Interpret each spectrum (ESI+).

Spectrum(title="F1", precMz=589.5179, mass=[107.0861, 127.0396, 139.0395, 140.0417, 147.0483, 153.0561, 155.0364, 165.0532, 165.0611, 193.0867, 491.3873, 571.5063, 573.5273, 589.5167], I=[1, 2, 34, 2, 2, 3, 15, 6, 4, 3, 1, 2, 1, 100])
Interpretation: Fragment formulas: 165.0532 C9H9O3+, 139.0395 C7H7O3+. Ion formula probably C38H69O4+. tR 396 s. CE 20.

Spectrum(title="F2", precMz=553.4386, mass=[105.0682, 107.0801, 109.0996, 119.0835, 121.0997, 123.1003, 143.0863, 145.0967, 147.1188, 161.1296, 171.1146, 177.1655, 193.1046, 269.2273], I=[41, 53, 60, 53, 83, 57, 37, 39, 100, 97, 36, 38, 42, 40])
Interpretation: Ion formula probably C40H57O+. A better scan would help confirm this. Some main peaks are unassigned, so the spectrum may be mixed. tR 392 s. CE 20.

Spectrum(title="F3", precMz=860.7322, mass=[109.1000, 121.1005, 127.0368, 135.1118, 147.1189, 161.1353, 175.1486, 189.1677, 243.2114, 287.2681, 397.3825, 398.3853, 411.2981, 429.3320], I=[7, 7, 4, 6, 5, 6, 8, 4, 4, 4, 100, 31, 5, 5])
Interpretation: C53H98NO7+; most likely C53H94O7 as [M+NH4]+. No structure assigned. Likely class: Steroids and steroid derivatives. tR 398 s. CE 20.
Structure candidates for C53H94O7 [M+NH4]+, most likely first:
CCCCCCCCCCCCCCCCCC(=O)OCC1OC(OC2CCC3(C)C(=CCC4C3CCC3(C)C(C(C)CCC(CC)C(C)C)CCC43)C2)C(O)C(O)C1O (0.30)
CCCCCCCCCCCCCCCCCC(=O)OC1C(CO)OC(OC2CCC3(C)C(=CCC4C3CCC3(C)C(C(C)CCC(CC)C(C)C)CCC43)C2)C(O)C1O (in silico) (0.03)
something else (0.67)

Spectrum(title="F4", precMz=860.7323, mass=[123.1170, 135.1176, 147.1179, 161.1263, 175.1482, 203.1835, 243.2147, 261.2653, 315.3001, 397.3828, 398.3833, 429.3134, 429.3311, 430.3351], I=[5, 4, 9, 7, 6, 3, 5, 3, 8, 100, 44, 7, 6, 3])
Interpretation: Fragments: 429.3134 C31H41O+, 397.3828 C29H49+, 175.1482 C13H19+, 147.1179 C11H15+. C53H98NO7+; most likely C53H94O7 as [M+NH4]+. No structure assigned. Likely class: Steroids and steroid derivatives. tR 400 s. CE 20.
Structure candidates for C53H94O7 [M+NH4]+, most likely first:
CCCCCCCCCCCCCCCCCC(=O)OCC1OC(OC2CCC3(C)C(=CCC4C3CCC3(C)C(C(C)CCC(CC)C(C)C)CCC43)C2)C(O)C(O)C1O (0.30)
CCCCCCCCCCCCCCCCCC(=O)OC1C(CO)OC(OC2CCC3(C)C(=CCC4C3CCC3(C)C(C(C)CCC(CC)C(C)C)CCC43)C2)C(O)C1O (in silico) (0.03)
something else (0.67)

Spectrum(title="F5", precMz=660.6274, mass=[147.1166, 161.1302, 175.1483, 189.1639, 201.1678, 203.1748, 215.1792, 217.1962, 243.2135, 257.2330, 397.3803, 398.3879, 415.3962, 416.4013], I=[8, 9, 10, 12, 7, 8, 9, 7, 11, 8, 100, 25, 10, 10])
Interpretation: Ion formula probably C43H82NO3+. The call may need more than this one scan. Some main peaks are unassigned, so the spectrum may be mixed. tR 411 s. CE 20.

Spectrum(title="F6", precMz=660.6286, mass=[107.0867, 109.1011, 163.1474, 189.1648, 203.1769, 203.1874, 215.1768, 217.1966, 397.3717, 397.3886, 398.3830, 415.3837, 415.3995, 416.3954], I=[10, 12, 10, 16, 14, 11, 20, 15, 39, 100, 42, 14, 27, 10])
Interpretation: Ion formula probably C43H82NO3+. The call may need more than this one scan. tR 413 s. CE 20.

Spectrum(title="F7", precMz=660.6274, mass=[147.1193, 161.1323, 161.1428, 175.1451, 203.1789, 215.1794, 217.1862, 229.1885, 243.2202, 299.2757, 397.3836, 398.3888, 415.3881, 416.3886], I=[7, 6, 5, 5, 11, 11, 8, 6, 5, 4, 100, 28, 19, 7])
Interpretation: Ion formula probably C43H82NO3+. The call may need more than this one scan. Some main peaks are unassigned, so the spectrum may be mixed. tR 411 s. CE 20.

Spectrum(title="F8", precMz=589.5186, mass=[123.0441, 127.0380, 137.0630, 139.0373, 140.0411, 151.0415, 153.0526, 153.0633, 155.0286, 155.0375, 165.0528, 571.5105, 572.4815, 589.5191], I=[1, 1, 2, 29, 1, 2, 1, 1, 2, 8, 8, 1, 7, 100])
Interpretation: Main product ions: 165.0528 C9H9O3+, 139.0373 C7H7O3+, 127.0380 C6H7O3+. Ion formula probably C38H69O4+. tR 396 s. CE 20.

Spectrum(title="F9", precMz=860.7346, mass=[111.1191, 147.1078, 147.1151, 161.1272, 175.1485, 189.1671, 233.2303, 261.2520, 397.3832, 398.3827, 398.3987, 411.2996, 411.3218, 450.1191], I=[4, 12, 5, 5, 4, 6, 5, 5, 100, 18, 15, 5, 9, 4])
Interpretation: Main product ions: 411.3218 C28H43O2+, 398.3987 C25H52NO2+, 398.3827 C28H48N+, 397.3832 C29H49+, 175.1485 C13H19+, 147.1151 C11H15+. Likely CCCCCCCCCCCCCCCCCC(=O)OCC1OC(OC2CCC3(C)C(=CCC4C3CCC3(C)C(C(C)CCC(CC)C(C)C)CCC43)C2)C(O)C(O)C1O or a close isomer (C53H94O7, [M+NH4]+). Likely class: Steroids and steroid derivatives. tR 401 s. CE 20.
Structure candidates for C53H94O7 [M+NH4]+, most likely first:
CCCCCCCCCCCCCCCCCC(=O)OCC1OC(OC2CCC3(C)C(=CCC4C3CCC3(C)C(C(C)CCC(CC)C(C)C)CCC43)C2)C(O)C(O)C1O (0.20)
something else (0.80)

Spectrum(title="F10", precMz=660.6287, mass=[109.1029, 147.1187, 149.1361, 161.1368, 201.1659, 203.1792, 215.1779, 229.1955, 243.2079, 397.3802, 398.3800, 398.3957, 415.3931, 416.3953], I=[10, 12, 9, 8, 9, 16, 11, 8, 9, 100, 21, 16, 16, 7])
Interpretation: Ion formula probably C43H82NO3+. The call may need more than this one scan. Some main peaks are unassigned, so the spectrum may be mixed. tR 412 s. CE 20.

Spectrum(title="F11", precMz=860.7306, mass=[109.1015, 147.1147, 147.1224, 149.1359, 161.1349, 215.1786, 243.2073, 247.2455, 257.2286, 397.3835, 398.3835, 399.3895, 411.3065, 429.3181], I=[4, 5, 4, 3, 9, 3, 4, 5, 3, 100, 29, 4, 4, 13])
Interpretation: C53H98NO7+; most likely C53H94O7 as [M+NH4]+. No structure assigned. Likely class: Steroids and steroid derivatives. tR 397 s. CE 20.
Structure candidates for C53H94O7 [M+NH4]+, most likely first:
CCCCCCCCCCCCCCCCCC(=O)OCC1OC(OC2CCC3(C)C(=CCC4C3CCC3(C)C(C(C)CCC(CC)C(C)C)CCC43)C2)C(O)C(O)C1O (0.30)
CCCCCCCCCCCCCCCCCC(=O)OC1C(CO)OC(OC2CCC3(C)C(=CCC4C3CCC3(C)C(C(C)CCC(CC)C(C)C)CCC43)C2)C(O)C1O (in silico) (0.03)
something else (0.67)

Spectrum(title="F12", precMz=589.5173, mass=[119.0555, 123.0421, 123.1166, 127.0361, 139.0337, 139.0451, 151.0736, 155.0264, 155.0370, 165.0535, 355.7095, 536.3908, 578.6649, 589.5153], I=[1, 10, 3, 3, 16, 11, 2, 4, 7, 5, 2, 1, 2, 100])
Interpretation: Ion formula probably C38H69O4+. A better scan would help confirm this. tR 398 s. CE 20.

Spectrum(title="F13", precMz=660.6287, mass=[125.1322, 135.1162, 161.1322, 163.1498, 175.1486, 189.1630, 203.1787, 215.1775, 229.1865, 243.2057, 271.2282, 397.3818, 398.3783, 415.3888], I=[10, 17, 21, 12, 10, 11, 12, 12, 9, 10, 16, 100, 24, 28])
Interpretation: Small ions: 163.1498 C12H19+, 125.1322 C9H17+. tR 412 s. CE 20.

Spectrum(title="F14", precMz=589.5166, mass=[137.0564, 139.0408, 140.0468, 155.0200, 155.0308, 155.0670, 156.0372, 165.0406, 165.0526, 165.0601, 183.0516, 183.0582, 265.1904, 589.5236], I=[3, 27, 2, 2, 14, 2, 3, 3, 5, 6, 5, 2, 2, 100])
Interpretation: Ion formula probably C38H69O4+. A better scan would help confirm this. tR 398 s. CE 20.

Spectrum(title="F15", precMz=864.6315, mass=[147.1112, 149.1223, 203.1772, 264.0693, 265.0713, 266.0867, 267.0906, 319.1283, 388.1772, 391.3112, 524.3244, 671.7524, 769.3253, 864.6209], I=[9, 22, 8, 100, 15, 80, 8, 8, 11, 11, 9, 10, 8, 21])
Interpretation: Small ions: 147.1112 C6H15N2O2+. tR 414 s. CE 20.

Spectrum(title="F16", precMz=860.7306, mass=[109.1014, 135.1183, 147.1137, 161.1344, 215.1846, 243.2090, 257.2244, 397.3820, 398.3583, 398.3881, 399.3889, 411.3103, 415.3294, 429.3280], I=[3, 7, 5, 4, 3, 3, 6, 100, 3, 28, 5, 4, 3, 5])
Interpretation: Assigned ions: 397.3820 C29H49+, 257.2244 C19H29+, 135.1183 C10H15+. C53H98NO7+; most likely C53H94O7 as [M+NH4]+. No structure assigned. Likely class: Steroids and steroid derivatives. tR 397 s. CE 20.
Structure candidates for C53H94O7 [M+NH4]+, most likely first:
CCCCCCCCCCCCCCCCCC(=O)OCC1OC(OC2CCC3(C)C(=CCC4C3CCC3(C)C(C(C)CCC(CC)C(C)C)CCC43)C2)C(O)C(O)C1O (0.30)
CCCCCCCCCCCCCCCCCC(=O)OC1C(CO)OC(OC2CCC3(C)C(=CCC4C3CCC3(C)C(C(C)CCC(CC)C(C)C)CCC43)C2)C(O)C1O (in silico) (0.03)
something else (0.67)

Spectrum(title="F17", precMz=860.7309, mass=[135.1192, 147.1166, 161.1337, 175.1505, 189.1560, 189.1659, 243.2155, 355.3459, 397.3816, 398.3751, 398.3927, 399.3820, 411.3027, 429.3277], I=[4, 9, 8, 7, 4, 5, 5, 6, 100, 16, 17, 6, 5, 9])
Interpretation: Peaks explained: 399.3820 C25H51O3+, 397.3816 C29H49+, 161.1337 C12H17+, 147.1166 C11H15+. C53H98NO7+; most likely C53H94O7 as [M+NH4]+. No structure assigned. tR 400 s. CE 20.
Structure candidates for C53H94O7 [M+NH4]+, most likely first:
CCCCCCCCCCCCCCCCCC(=O)OCC1OC(OC2CCC3(C)C(=CCC4C3CCC3(C)C(C(C)CCC(CC)C(C)C)CCC43)C2)C(O)C(O)C1O (0.30)
CCCCCCCCCCCCCCCCCC(=O)OC1C(CO)OC(OC2CCC3(C)C(=CCC4C3CCC3(C)C(C(C)CCC(CC)C(C)C)CCC43)C2)C(O)C1O (in silico) (0.03)
something else (0.67)

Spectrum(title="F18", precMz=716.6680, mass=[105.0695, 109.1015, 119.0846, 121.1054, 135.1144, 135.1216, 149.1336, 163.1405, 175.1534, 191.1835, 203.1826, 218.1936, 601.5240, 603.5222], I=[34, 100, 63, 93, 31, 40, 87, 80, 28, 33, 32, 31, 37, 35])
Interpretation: Ion formula probably C50H86NO+. A better scan would help confirm this. Some main peaks are unassigned, so the spectrum may be mixed. tR 410 s. CE 20.

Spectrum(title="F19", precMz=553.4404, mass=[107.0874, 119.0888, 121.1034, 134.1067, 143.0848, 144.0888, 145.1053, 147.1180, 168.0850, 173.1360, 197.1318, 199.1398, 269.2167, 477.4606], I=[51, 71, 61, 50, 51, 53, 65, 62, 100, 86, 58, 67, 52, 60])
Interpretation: Ion formula probably C40H57O+. A better scan would help confirm this. Some main peaks are unassigned, so the spectrum may be mixed. tR 393 s. CE 20.

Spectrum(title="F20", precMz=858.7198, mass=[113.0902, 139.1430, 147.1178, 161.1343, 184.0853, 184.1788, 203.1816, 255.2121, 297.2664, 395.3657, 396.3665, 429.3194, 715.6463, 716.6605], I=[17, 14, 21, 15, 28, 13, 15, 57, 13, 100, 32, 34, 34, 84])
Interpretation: Main product ions: 716.6605 C46H86NO4+, 395.3657 C29H47+, 255.2121 C19H27+. Ion formula probably C53H96NO7+. Likely class: Steroids and steroid derivatives. tR 392 s. CE 20.

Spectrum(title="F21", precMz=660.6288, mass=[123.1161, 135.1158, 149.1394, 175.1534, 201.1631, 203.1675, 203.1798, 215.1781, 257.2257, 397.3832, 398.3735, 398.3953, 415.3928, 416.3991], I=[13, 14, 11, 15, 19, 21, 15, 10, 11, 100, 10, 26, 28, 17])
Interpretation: Ion formula probably C43H82NO3+. The call may need more than this one scan. tR 410 s. CE 20.

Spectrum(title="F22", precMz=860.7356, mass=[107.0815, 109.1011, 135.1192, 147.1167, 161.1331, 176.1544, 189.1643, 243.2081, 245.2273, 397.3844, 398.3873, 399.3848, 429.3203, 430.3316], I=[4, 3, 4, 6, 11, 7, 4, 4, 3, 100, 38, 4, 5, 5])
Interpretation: Fragments: 430.3316 C27H44NO3+, 429.3203 C24H45O6+, 397.3844 C29H49+, 243.2081 C18H27+, 161.1331 C12H17+, 147.1167 C11H15+. C53H98NO7+; most likely C53H94O7 as [M+NH4]+. No structure assigned. Likely class: Steroids and steroid derivatives. tR 397 s. CE 20.
Structure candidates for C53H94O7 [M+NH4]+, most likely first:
CCCCCCCCCCCCCCCCCC(=O)OCC1OC(OC2CCC3(C)C(=CCC4C3CCC3(C)C(C(C)CCC(CC)C(C)C)CCC43)C2)C(O)C(O)C1O (0.30)
CCCCCCCCCCCCCCCCCC(=O)OC1C(CO)OC(OC2CCC3(C)C(=CCC4C3CCC3(C)C(C(C)CCC(CC)C(C)C)CCC43)C2)C(O)C1O (in silico) (0.03)
something else (0.67)

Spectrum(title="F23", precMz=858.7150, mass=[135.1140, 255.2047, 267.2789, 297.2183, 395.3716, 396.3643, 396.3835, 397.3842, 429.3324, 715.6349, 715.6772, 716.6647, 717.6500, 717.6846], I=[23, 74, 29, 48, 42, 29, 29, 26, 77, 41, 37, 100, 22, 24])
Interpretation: Ion formula C53H96NO7+; adduct and structure open. Likely class: Steroids and steroid derivatives. A better scan would help confirm this. tR 393 s. CE 20.

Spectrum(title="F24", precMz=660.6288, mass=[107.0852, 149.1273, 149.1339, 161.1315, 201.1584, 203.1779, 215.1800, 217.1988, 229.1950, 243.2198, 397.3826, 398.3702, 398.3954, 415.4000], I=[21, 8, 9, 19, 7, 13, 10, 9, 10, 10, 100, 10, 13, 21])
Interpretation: Small ions: 149.1339 C11H17+, 149.1273 C6H17N2O2+. tR 410 s. CE 20.

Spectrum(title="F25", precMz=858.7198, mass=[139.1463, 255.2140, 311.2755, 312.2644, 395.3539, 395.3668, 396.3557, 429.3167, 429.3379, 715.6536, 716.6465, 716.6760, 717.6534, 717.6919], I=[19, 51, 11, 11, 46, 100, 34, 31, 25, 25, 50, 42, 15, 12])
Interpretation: Fragments: 715.6536 C47H87O4+, 429.3379 C28H45O3+, 395.3668 C29H47+, 395.3539 C25H47O3+. Ion formula probably C53H96NO7+. tR 392 s. CE 20.

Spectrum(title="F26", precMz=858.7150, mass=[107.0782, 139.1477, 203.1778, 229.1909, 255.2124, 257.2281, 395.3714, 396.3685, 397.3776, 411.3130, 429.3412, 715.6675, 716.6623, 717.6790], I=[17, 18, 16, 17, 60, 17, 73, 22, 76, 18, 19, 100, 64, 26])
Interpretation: Peaks explained: 395.3714 C29H47+, 255.2124 C19H27+. Ion formula probably C53H96NO7+. tR 394 s. CE 20.

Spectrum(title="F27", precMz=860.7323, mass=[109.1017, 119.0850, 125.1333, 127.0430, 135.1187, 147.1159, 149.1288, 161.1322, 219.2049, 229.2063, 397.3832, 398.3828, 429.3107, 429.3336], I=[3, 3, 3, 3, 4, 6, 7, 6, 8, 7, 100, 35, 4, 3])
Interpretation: Main product ions: 429.3107 C31H41O+, 397.3832 C29H49+, 161.1322 C12H17+, 147.1159 C11H15+. C53H98NO7+; most likely C53H94O7 as [M+NH4]+. No structure assigned. Likely class: Steroids and steroid derivatives. tR 399 s. CE 20.
Structure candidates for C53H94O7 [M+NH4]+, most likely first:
CCCCCCCCCCCCCCCCCC(=O)OCC1OC(OC2CCC3(C)C(=CCC4C3CCC3(C)C(C(C)CCC(CC)C(C)C)CCC43)C2)C(O)C(O)C1O (0.30)
CCCCCCCCCCCCCCCCCC(=O)OC1C(CO)OC(OC2CCC3(C)C(=CCC4C3CCC3(C)C(C(C)CCC(CC)C(C)C)CCC43)C2)C(O)C1O (in silico) (0.03)
something else (0.67)

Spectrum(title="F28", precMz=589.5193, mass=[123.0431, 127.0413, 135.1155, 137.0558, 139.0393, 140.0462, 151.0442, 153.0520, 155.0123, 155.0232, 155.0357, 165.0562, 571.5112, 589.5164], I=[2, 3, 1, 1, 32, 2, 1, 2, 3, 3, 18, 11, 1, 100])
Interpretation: Assigned ions: 165.0562 C9H9O3+, 155.0357 C7H7O4+, 139.0393 C7H7O3+. Ion formula probably C38H69O4+. tR 393 s. CE 20.

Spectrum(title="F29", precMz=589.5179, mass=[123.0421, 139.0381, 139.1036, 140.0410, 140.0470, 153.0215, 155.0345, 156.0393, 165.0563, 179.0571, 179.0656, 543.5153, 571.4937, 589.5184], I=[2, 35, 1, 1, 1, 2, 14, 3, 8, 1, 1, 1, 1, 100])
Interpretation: Fragment formulas: 165.0563 C9H9O3+, 155.0345 C7H7O4+, 139.0381 C7H7O3+. Ion formula probably C38H69O4+. tR 395 s. CE 20.

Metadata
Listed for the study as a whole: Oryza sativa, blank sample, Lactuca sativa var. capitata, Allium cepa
MS platform: Waters Xevo G2 Q-Tof
Sample metadata: growth med: soil (promix and vermiculite); tissue: leaf, stem; organism: Arachis hypogaea
Dataset: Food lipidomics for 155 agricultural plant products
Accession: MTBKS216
